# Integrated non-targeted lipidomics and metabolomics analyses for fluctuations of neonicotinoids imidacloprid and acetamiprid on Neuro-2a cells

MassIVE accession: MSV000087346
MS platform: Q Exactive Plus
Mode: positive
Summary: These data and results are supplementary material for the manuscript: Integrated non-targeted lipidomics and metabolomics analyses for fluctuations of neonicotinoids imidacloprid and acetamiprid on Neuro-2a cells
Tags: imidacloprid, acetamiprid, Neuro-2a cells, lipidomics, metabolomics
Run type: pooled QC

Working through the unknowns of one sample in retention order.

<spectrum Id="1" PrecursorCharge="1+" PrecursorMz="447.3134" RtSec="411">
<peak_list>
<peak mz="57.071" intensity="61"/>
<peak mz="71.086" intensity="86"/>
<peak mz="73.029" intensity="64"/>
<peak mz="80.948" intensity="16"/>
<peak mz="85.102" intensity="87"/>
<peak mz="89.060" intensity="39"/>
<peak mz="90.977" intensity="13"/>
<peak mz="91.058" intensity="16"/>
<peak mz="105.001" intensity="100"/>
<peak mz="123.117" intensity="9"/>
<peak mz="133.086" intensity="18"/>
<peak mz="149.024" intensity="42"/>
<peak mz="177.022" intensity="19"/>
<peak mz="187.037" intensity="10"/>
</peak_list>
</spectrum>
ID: Ion C24H47O5S+, likely [M+H]+ of C24H46O5S; structure open. Estimated probability 0.87.
Assigned peaks: 57.071: C4H9+; 71.086: C5H11+; 73.029: C3H5O2+; 85.102: C6H13+; 91.058: C4H11S+; 105.001: C3H5O2S+; 177.022: C6H9O4S+

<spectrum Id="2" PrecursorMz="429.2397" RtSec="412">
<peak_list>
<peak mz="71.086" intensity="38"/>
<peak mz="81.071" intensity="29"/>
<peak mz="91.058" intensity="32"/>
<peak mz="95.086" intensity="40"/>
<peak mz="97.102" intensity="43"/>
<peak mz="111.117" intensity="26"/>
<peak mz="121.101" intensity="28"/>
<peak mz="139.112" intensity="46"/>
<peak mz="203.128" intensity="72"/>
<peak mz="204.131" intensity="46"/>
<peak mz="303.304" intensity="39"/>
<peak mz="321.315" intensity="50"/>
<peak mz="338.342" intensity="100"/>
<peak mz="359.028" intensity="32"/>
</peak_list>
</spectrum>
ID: By mass alone: 121.101 C9H13+, 111.117 C8H15+, 97.102 C7H13+, 95.086 C7H11+, 81.071 C6H9+, 71.086 C5H11+.

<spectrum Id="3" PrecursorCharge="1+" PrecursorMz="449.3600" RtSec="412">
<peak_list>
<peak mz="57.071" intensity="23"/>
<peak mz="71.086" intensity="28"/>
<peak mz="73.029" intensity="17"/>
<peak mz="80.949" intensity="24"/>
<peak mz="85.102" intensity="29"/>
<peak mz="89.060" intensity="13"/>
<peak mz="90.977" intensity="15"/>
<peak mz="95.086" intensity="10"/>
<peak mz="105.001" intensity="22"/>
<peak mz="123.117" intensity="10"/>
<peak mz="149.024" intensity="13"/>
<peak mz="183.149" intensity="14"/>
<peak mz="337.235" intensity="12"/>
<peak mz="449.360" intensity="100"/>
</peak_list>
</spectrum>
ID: Best ion formula, uncertain: C26H50NaO4+. Estimated probability 0.87.
Assigned peaks: 57.071: C4H9+; 71.086: C5H11+; 73.029: C3H5O2+; 85.102: C6H13+; 95.086: C7H11+; 337.235: C18H34NaO4+; 449.360: C26H50NaO4+ (precursor)
Chance of each structure for C26H50O4 [M+Na]+: 0.13 Dioctyl sebacate, CCCCCCCCOC(=O)CCCCCCCCC(=O)OCCCCCCCC; 0.09 bis (2ethylhexyl) sebacate, CCCCC(CC)COC(=O)CCCCCCCCC(=O)OCC(CC)CCCC; 0.07 bis(6-methylheptyl) decanedioate, CC(C)CCCCCOC(=O)CCCCCCCCC(=O)OCCCCCC(C)C; 0.03 bis(2-methylpropyl) octadecanedioate, CC(C)COC(=O)CCCCCCCCCCCCCCCCC(=O)OCC(C)C; 0.68 not listed

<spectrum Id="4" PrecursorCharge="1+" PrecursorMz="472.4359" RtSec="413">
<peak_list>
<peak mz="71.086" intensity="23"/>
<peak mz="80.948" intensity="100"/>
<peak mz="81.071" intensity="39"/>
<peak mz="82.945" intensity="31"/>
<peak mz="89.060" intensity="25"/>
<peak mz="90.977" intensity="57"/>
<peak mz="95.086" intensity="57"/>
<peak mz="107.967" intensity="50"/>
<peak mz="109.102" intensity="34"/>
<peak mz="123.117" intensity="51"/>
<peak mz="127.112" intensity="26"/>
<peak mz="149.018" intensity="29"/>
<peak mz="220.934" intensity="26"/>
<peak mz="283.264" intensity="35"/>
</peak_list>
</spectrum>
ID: By mass alone: 127.112 C8H15O+, 109.102 C8H13+, 95.086 C7H11+, 89.060 C4H9O2+, 81.071 C6H9+, 71.086 C5H11+. Commonly read as 89.060 (polyethylene glycol unit), though other structures fit.

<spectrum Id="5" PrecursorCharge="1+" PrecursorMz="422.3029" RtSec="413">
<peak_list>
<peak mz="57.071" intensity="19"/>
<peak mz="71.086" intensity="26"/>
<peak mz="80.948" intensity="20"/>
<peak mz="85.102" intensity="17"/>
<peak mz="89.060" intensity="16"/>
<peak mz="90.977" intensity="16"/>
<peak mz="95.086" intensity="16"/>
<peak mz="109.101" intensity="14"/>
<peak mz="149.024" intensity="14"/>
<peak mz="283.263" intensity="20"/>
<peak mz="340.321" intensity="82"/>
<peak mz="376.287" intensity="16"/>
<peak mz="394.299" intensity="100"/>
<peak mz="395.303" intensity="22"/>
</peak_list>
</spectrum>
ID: Best ion formula, uncertain: C23H45KNO3+. This ion alone may not settle the call.

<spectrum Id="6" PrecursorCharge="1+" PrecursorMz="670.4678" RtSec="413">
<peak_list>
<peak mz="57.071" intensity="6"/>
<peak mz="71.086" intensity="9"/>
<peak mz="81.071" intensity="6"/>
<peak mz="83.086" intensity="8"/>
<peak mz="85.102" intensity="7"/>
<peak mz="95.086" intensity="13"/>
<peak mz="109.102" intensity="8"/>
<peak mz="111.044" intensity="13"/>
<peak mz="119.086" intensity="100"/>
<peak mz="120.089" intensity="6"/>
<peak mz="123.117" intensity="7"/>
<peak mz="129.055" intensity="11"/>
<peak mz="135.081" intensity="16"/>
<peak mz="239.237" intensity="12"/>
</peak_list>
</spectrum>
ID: Ion C40H64NO7+, likely [M+NH4]+ of C40H60O7; structure open. Estimated probability 0.79.
Assigned peaks: 57.071: C4H9+; 71.086: C5H11+; 81.071: C6H9+; 83.086: C6H11+; 85.102: C6H13+; 95.086: C7H11+; 109.102: C8H13+; 111.044: C6H7O2+; 119.086: C9H11+; 129.055: C6H9O3+; 135.081: C9H11O+; 239.237: C16H31O+

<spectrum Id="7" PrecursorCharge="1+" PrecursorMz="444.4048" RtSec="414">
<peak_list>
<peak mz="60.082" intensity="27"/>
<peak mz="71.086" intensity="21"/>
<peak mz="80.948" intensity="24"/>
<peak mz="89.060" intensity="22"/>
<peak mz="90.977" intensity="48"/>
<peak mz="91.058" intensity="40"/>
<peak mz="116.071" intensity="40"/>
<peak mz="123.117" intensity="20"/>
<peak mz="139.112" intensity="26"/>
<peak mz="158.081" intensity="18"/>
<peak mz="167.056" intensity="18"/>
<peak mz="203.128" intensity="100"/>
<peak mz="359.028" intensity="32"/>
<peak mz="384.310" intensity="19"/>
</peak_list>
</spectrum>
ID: Best ion formula, uncertain: C26H54NO4+. This scan alone may not settle the call. Estimated probability 0.69.
Assigned peaks: 71.086: C5H11+; 139.112: C9H15O+; 158.081: C7H12NO3+; 203.128: C10H19O4+

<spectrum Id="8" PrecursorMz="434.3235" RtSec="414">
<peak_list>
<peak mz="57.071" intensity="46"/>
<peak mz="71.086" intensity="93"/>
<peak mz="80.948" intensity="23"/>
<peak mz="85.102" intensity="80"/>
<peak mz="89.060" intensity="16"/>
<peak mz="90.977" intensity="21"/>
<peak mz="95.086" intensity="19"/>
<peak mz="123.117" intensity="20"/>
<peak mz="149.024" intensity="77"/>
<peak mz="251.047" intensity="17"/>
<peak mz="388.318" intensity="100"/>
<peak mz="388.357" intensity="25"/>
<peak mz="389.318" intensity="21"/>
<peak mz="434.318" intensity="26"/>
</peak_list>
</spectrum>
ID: Precursor loses CH2O2 to 388.318. By mass alone: 95.086 C7H11+, 89.060 C4H9O2+, 85.102 C6H13+, 71.086 C5H11+, 57.071 C4H9+. Commonly read as 89.060 (polyethylene glycol unit), though other structures fit. Formula candidates: C24H45NNaO4+ (71% of fragment height).

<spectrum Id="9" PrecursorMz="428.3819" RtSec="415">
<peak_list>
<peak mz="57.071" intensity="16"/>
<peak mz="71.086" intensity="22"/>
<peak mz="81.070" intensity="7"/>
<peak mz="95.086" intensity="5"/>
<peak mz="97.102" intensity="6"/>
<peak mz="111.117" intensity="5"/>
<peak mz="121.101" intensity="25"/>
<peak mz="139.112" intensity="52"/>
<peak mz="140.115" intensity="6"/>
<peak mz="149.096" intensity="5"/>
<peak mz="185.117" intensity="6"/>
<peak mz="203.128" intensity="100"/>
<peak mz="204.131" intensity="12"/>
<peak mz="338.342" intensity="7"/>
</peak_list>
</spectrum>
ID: Ion C26H51O4+, likely [M+H]+ of C26H50O4; structure open. Class: Fatty Acyls. The selected precursor is its M+1 isotope peak. Estimated probability 0.84.

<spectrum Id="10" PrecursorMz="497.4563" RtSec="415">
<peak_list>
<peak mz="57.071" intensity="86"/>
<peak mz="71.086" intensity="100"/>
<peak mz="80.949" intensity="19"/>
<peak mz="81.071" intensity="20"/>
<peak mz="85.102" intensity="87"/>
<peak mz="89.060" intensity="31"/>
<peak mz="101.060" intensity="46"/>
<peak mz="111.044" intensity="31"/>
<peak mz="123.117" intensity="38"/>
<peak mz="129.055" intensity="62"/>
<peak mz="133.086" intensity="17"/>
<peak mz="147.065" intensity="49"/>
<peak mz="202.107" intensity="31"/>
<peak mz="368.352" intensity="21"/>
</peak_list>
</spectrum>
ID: By mass alone: 129.055 C6H9O3+, 111.044 C6H7O2+, 101.060 C5H9O2+, 89.060 C4H9O2+, 85.102 C6H13+, 81.071 C6H9+, 71.086 C5H11+, 57.071 C4H9+. Commonly read as 89.060 (polyethylene glycol unit), though other structures fit.

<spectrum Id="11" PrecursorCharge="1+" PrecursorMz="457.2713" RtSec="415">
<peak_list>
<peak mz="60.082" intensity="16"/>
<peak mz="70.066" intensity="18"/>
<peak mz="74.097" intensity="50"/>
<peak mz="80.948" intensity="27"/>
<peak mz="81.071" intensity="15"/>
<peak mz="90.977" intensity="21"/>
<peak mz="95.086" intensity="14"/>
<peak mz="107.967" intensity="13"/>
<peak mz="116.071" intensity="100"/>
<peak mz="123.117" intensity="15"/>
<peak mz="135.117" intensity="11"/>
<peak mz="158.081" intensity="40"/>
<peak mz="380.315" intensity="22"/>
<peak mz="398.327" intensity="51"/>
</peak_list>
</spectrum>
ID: By mass alone: 158.081 C7H12NO3+, 135.117 C10H15+, 116.071 C5H10NO2+, 95.086 C7H11+, 81.071 C6H9+, 74.097 C4H12N+, 70.066 C4H8N+, 60.082 C3H10N+. Commonly read as 70.066 (proline immonium), though other structures fit.

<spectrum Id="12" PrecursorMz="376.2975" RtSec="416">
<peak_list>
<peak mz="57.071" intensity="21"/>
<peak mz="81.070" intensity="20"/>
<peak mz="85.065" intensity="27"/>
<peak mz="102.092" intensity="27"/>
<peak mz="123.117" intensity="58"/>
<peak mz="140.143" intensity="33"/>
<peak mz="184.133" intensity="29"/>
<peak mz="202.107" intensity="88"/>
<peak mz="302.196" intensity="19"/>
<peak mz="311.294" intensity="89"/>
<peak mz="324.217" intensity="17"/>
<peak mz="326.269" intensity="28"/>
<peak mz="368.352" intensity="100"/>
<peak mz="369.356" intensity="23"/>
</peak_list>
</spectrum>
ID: The ion is C22H43KNO+. This ion alone may not settle the call. Some main peaks are unassigned, so the spectrum may be mixed.

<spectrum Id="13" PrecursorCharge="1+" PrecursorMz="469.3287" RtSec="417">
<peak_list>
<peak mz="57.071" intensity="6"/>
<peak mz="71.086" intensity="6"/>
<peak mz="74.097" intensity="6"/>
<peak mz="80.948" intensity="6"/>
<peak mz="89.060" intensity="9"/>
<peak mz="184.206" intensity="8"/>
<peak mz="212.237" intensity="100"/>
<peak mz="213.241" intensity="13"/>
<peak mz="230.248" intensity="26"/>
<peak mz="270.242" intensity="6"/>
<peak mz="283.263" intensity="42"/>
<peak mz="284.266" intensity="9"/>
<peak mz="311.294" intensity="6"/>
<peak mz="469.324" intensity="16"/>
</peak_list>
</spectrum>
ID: By mass alone: 89.060 C4H9O2+, 74.097 C4H12N+, 71.086 C5H11+, 57.071 C4H9+.

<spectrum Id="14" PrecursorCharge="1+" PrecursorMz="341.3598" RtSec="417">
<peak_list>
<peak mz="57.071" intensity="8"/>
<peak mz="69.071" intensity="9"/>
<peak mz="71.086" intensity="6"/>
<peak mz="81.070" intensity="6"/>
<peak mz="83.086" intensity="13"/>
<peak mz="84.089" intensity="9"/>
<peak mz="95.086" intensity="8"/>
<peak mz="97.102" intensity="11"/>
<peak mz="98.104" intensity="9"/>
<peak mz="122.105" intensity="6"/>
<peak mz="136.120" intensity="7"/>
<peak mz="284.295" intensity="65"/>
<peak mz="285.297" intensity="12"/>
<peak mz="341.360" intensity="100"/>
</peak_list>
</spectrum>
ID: By mass alone: 97.102 C7H13+, 95.086 C7H11+, 83.086 C6H11+, 81.070 C6H9+, 71.086 C5H11+, 69.071 C5H9+, 57.071 C4H9+.

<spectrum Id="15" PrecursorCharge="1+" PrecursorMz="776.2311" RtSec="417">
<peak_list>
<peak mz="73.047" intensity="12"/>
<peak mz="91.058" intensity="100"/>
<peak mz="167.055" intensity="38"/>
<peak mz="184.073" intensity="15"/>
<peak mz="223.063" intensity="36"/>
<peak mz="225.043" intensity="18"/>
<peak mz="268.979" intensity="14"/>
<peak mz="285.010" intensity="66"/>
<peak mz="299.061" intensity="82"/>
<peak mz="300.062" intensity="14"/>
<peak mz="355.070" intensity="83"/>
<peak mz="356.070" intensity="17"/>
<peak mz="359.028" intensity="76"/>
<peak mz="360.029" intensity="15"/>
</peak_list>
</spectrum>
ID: Reads as siloxane background ion. Estimated probability 0.95.

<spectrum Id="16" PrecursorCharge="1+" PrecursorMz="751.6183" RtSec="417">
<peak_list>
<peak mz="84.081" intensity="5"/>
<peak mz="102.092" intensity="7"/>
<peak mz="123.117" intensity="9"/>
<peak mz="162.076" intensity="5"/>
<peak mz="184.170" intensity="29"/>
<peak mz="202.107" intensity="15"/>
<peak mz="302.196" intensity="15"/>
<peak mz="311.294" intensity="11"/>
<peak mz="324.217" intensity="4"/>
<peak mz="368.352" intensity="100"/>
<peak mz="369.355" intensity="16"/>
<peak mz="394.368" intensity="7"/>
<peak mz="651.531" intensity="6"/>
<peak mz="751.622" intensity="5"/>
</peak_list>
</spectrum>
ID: By mass alone: 102.092 C5H12NO+, 84.081 C5H10N+. Formula candidates: C44H83N2O7+ (88% of fragment height).

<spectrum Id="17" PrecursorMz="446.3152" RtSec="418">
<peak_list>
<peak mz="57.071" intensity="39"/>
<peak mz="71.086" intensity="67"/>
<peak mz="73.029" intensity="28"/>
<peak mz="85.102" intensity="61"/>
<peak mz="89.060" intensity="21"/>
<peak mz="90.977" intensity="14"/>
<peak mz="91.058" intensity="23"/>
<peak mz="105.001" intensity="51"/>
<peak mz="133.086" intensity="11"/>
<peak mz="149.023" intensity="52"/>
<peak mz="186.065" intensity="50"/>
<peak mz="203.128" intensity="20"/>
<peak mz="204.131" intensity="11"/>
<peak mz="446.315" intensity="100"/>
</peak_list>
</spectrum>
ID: By mass alone: 133.086 C6H13O3+, 89.060 C4H9O2+, 85.102 C6H13+, 73.029 C3H5O2+, 71.086 C5H11+, 57.071 C4H9+. Commonly read as 133.086 (polyethylene glycol unit), 89.060 (polyethylene glycol unit), though other structures fit.

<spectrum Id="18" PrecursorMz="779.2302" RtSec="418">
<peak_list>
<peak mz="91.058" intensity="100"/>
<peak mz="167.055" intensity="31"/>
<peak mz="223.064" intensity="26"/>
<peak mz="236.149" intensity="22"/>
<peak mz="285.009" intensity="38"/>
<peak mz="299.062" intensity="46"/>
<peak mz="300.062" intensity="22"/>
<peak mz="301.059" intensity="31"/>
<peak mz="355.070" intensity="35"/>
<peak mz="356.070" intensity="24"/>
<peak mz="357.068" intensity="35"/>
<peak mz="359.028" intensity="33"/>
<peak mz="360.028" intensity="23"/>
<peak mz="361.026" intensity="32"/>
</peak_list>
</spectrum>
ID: No annotation.

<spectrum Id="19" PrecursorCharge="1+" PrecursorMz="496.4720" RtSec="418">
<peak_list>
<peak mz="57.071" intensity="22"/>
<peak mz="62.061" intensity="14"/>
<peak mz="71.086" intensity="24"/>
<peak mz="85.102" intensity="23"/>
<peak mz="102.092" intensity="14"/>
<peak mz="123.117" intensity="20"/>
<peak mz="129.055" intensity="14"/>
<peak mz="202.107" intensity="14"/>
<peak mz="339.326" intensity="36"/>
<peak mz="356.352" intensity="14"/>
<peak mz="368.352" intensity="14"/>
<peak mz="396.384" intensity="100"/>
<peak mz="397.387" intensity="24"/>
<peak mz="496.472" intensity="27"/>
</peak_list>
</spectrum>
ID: Best ion formula, uncertain: C31H62NO3+. Estimated probability 0.88.
Assigned peaks: 57.071: C4H9+; 62.061: C2H8NO+; 71.086: C5H11+; 85.102: C6H13+; 102.092: C5H12NO+; 129.055: C6H9O3+; 339.326: C22H43O2+; 356.352: C22H46NO2+; 368.352: C23H46NO2+; 396.384: C25H50NO2+; 496.472: C31H62NO3+ (precursor)
Chance of each structure for C31H61NO3 [M+H]+: 0.14 CCCCCCCCCCCCCCCCCCCC(=O)OCCN1C(C)(C)CC(O)CC1(C)C (in silico); 0.86 not listed

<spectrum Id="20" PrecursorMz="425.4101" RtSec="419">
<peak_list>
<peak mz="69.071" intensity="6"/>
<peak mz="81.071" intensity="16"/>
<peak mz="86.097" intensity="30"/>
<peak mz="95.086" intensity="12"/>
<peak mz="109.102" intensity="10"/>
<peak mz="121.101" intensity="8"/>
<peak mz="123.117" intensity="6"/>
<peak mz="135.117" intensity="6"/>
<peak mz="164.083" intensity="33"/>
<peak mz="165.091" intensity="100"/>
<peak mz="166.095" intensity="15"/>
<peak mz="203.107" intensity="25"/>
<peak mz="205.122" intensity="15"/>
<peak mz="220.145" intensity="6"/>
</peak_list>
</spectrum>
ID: Formula candidates: C26H53N2O2+ (82% of fragment height). If right, neutral C26H52N2O2, [M+H]+. If C26H53N2O2+: assigned ions: 165.091 C10H13O2+, 135.117 C10H15+, 121.101 C9H13+, 109.102 C8H13+, 95.086 C7H11+, 86.097 C5H12N+, 81.071 C6H9+, 69.071 C5H9+.

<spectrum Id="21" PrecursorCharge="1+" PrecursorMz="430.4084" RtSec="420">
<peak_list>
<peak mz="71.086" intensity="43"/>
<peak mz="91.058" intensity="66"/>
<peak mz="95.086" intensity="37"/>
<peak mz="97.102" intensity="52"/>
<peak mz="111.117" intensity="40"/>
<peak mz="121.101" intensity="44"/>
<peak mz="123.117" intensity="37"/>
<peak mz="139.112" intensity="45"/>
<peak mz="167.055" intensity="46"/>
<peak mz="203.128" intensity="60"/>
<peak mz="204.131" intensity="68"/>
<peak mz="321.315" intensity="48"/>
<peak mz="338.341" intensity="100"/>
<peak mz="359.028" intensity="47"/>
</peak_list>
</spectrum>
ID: By mass alone: 121.101 C9H13+, 111.117 C8H15+, 97.102 C7H13+, 95.086 C7H11+, 71.086 C5H11+.

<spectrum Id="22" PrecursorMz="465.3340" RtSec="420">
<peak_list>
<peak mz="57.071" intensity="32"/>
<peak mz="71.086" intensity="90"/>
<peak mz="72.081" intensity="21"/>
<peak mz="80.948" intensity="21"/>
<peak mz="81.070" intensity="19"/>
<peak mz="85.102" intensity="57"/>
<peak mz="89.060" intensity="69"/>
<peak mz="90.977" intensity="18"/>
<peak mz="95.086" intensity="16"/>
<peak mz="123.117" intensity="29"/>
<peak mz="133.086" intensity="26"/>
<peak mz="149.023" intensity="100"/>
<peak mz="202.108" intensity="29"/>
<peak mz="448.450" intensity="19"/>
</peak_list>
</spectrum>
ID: Best ion formula, uncertain: C26H50KO4+. This ion alone may not settle the call. Estimated probability 0.56.
Assigned peaks: 57.071: C4H9+; 71.086: C5H11+; 81.070: C6H9+; 85.102: C6H13+; 95.086: C7H11+

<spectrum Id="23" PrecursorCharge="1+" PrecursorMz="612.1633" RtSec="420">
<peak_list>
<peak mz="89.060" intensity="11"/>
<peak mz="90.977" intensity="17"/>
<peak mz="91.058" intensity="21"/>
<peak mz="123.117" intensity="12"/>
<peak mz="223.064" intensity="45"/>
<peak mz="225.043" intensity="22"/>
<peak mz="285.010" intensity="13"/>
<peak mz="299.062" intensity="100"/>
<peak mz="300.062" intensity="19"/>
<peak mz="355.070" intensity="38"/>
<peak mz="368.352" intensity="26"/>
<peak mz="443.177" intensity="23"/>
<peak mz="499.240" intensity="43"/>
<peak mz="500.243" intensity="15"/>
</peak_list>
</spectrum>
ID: Reads as siloxane background ion. Estimated probability 0.95.

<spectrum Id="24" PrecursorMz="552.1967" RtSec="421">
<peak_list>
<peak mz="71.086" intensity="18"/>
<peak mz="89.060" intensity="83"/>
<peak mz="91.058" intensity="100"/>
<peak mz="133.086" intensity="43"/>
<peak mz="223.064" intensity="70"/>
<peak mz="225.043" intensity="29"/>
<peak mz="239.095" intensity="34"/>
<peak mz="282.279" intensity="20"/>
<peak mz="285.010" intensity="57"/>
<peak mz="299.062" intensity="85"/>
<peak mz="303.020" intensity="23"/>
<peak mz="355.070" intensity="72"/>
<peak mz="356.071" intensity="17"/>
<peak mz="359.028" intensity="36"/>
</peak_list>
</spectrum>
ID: By mass alone: 133.086 C6H13O3+, 89.060 C4H9O2+, 71.086 C5H11+. Commonly read as 133.086 (polyethylene glycol unit), 89.060 (polyethylene glycol unit), though other structures fit.

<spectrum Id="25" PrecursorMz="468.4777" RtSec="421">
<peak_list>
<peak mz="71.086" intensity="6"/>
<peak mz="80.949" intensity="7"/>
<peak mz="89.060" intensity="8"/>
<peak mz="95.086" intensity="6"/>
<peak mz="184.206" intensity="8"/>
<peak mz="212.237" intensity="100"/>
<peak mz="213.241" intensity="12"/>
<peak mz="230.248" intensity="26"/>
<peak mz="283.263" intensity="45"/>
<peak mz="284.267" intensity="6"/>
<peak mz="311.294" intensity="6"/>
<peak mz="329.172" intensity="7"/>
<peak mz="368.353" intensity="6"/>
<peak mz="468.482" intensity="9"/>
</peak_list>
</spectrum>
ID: Formula candidates: C30H62NO2+ (79% of fragment height). If right, neutral C30H61NO2, [M+H]+. If C30H62NO2+: peaks explained: 368.353 C23H46NO2+, 311.294 C20H39O2+, 283.263 C18H35O2+, 230.248 C14H32NO+, 212.237 C14H30N+, 184.206 C12H26N+, 95.086 C7H11+, 71.086 C5H11+.

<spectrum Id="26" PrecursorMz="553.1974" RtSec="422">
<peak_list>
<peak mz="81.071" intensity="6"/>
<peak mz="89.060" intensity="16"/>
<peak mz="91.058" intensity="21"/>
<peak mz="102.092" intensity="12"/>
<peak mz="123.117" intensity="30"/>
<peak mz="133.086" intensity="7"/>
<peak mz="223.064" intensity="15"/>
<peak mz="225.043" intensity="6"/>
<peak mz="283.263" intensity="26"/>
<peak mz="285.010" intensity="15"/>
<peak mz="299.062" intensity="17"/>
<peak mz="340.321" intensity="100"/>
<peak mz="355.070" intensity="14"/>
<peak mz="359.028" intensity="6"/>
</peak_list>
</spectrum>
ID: By mass alone: 102.092 C5H12NO+, 89.060 C4H9O2+, 81.071 C6H9+. Commonly read as 89.060 (polyethylene glycol unit), though other structures fit.

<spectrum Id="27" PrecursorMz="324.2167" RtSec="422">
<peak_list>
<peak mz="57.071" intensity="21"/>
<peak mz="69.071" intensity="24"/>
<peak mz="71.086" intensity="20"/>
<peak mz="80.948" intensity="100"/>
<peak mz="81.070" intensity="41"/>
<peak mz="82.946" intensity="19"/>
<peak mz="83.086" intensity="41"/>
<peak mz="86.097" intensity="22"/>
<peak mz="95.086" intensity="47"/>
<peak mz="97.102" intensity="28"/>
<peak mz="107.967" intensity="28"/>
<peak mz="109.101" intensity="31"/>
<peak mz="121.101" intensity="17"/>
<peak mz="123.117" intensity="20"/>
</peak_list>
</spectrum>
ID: Best ion formula, uncertain: C18H30NO4+. Estimated probability 0.60.
Assigned peaks: 57.071: C4H9+; 69.071: C5H9+; 71.086: C5H11+; 81.070: C6H9+; 83.086: C6H11+; 95.086: C7H11+; 97.102: C7H13+; 109.101: C8H13+; 121.101: C9H13+

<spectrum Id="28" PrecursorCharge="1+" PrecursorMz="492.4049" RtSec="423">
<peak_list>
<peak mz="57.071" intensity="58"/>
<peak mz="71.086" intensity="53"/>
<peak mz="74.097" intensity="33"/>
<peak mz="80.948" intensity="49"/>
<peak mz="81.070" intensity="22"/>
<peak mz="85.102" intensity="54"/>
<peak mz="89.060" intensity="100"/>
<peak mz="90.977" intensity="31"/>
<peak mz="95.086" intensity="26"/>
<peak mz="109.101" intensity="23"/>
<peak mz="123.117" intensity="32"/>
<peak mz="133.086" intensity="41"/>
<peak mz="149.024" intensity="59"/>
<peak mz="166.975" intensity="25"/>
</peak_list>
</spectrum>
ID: By mass alone: 109.101 C8H13+, 95.086 C7H11+, 89.060 C4H9O2+, 85.102 C6H13+, 81.070 C6H9+, 74.097 C4H12N+, 71.086 C5H11+, 57.071 C4H9+. Commonly read as 89.060 (polyethylene glycol unit), though other structures fit.

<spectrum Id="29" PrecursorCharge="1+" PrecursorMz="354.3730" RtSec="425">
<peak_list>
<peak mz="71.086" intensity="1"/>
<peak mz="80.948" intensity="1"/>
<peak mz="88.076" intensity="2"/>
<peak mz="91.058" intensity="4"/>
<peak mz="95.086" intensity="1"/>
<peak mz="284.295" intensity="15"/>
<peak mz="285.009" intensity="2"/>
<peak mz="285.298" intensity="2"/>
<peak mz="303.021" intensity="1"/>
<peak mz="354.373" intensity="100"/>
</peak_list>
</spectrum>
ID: [M+H]+ of C23H47NO; probably amylamine-C18:0, CCCCCCCCCCCCCCCCCC(=O)NCCCCC or a near isomer. Estimated probability 0.73.
Assigned peaks: 71.086: C5H11+; 88.076: C4H10NO+; 95.086: C7H11+; 284.295: C18H38NO+ (C5H10 lost); 354.373: C23H48NO+ (precursor)
Chance of each structure for C23H47NO [M+H]+: 0.11 CCCCCCCCCCCCCCCCCC(=O)NCC(C)CC (in silico); 0.03 amylamine-C18:0, CCCCCCCCCCCCCCCCCC(=O)NCCCCC; 0.86 not listed
